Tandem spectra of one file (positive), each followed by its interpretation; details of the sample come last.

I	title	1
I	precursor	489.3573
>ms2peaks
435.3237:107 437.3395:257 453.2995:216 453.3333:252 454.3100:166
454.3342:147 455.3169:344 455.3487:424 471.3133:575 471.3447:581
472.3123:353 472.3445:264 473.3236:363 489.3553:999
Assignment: Ion formula probably C30H49O5+. A better scan would help confirm this. RT = 285 s

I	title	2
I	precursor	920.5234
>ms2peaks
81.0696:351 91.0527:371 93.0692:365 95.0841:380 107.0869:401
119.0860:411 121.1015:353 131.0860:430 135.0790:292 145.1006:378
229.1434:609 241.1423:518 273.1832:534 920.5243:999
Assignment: Fragments with one fitting formula: 145.1006 C11H13+, 131.0860 C10H11+, 119.0860 C9H11+, 93.0692 C7H9+, 81.0696 C6H9+. RT = 283 s

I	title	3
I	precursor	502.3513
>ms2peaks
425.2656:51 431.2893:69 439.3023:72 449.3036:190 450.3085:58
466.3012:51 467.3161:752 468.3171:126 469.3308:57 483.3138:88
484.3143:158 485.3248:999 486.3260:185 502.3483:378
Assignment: Likely formula C30H44O5 ([M+NH4]+, ion C30H48NO5+). (p = 0.83). RT = 281 s.
Peak formulas, by exact mass: 449.3036 C30H41O3+ (loss of 2 H2O + NH3); 467.3161 C30H43O4+ (loss of H2O + NH3); 485.3248 C30H45O5+ (loss of NH3); 502.3483 precursor

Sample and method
Source given for the study: eudicotyledons
Mass spectrometer: Maxis II q-TOF
Preparation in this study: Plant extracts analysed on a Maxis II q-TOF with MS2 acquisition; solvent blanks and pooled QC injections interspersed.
Study: Various plant parts
Tags: Euphorbia, LC-MS
MassIVE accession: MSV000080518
